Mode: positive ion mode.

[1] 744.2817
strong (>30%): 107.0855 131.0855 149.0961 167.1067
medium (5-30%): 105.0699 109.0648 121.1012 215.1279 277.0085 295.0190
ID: Low-mass fragments fit 149.0961 C10H13O+, 131.0855 C10H11+, 121.1012 C9H13+, 109.0648 C7H9O+, 107.0855 C8H11+, 105.0699 C8H9+. Ranked ion formulas (unconfirmed): C28H52NNaO18P+ (100% of fragment height). tR 10.7 min.

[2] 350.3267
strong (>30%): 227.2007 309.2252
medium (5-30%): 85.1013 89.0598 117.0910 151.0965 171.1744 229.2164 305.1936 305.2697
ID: Best ion formula, uncertain: C19H44NO4+. tR 10.7 min.

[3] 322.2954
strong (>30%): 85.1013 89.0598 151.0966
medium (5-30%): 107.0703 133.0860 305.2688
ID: [M+NH4]+ of C17H36O4; a weak lead is 2-[2-(2-undecoxyethoxy)ethoxy]ethanol, CCCCCCCCCCCOCCOCCOCCO or something close to it. Class: Organooxygen compounds. (p = 0.69). tR 10.7 min.
Peak formulas, by exact mass: 85.1013 = C6H13+; 107.0703 = C4H11O3+; 151.0966 = C6H15O4+; 305.2688 = C17H37O4+ (loss of NH3)
Ranked candidates for C17H36O4 [M+NH4]+: 69% 2-[2-(2-undecoxyethoxy)ethoxy]ethanol, CCCCCCCCCCCOCCOCCOCCO; 7% 2-[2-[2-(9-methyldecoxy)ethoxy]ethoxy]ethanol, CC(C)CCCCCCCCOCCOCCOCCO; 24% something else

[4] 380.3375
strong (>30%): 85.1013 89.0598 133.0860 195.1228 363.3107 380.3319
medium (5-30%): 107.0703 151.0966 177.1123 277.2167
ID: [M+NH4]+ of C20H42O5; probably 3,6,9,12-Tetraoxatetracosan-1-ol, CCCCCCCCCCCCOCCOCCOCCOCCO or a near isomer. (p = 0.83). tR 10.7 min.
Peak formulas, by exact mass: 85.1013 = C6H13+; 107.0703 = C4H11O3+; 151.0966 = C6H15O4+; 195.1228 = C8H19O5+; 363.3107 = C20H43O5+ (loss of NH3)
Ranked candidates for C20H42O5 [M+NH4]+: 83% 3,6,9,12-Tetraoxatetracosan-1-ol, CCCCCCCCCCCCOCCOCCOCCOCCO; 6% 2-[2-[2-[2-(3-methylundecoxy)ethoxy]ethoxy]ethoxy]ethanol, CCCCCCCCC(C)CCOCCOCCOCCOCCO; 11% something else

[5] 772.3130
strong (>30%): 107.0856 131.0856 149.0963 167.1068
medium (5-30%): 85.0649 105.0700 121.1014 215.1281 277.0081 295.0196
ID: Low-mass fragments fit 167.1068 C10H15O2+, 149.0963 C10H13O+, 131.0856 C10H11+, 121.1014 C9H13+, 107.0856 C8H11+, 105.0700 C8H9+, 85.0649 C5H9O+. tR 10.7 min.

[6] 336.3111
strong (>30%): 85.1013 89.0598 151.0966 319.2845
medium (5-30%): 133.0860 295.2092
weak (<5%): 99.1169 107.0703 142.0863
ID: [M+NH4]+ of C18H38O4; probably Triethylene Glycol Monododecyl Ether, CCCCCCCCCCCCOCCOCCOCCO or a near isomer. Class: Organooxygen compounds. (p = 0.72). tR 10.8 min.
Peak formulas, by exact mass: 85.1013 = C6H13+; 107.0703 = C4H11O3+; 151.0966 = C6H15O4+; 319.2845 = C18H39O4+ (loss of NH3)
Ranked candidates for C18H38O4 [M+NH4]+: 72% Triethylene Glycol Monododecyl Ether, CCCCCCCCCCCCOCCOCCOCCO; 6% 2-[2-[2-(10-methylundecoxy)ethoxy]ethoxy]ethanol, CC(C)CCCCCCCCCOCCOCCOCCO; 5% 2-[2-[2-(3-methylundecoxy)ethoxy]ethoxy]ethanol, CCCCCCCCC(C)CCOCCOCCOCCO; 4% 2-[2-[2-(9-methylundecoxy)ethoxy]ethoxy]ethanol, CCC(C)CCCCCCCCOCCOCCOCCO; 3% 2-[2-[2-(5-methylundecoxy)ethoxy]ethoxy]ethanol, CCCCCCC(C)CCCCOCCOCCOCCO; 10% something else

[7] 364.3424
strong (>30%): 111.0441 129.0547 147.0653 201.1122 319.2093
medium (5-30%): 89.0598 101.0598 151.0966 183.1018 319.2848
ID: Best ion formula, uncertain: C20H46NO4+. tR 10.8 min.

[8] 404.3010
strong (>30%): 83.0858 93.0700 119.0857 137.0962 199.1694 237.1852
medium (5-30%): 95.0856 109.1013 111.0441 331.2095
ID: Best ion formula, uncertain: C21H42NO6+. A better scan would help confirm this. (p = 0.75). tR 10.8 min.
Peak formulas, by exact mass: 83.0858 = C6H11+; 93.0700 = C7H9+; 95.0856 = C7H11+; 109.1013 = C8H13+; 111.0441 = C6H7O2+; 119.0857 = C9H11+; 137.0962 = C9H13O+; 199.1694 = C12H23O2+

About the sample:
Source given for the study: environmental samples
Mass spectrometer: Q Exactive
Study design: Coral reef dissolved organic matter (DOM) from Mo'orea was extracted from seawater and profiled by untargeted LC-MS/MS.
Material: seawater DOM (PPL extract)
Setting: coral reef, Mo'orea
Method: Q Exactive LC-MS/MS, PPL extract
Dataset: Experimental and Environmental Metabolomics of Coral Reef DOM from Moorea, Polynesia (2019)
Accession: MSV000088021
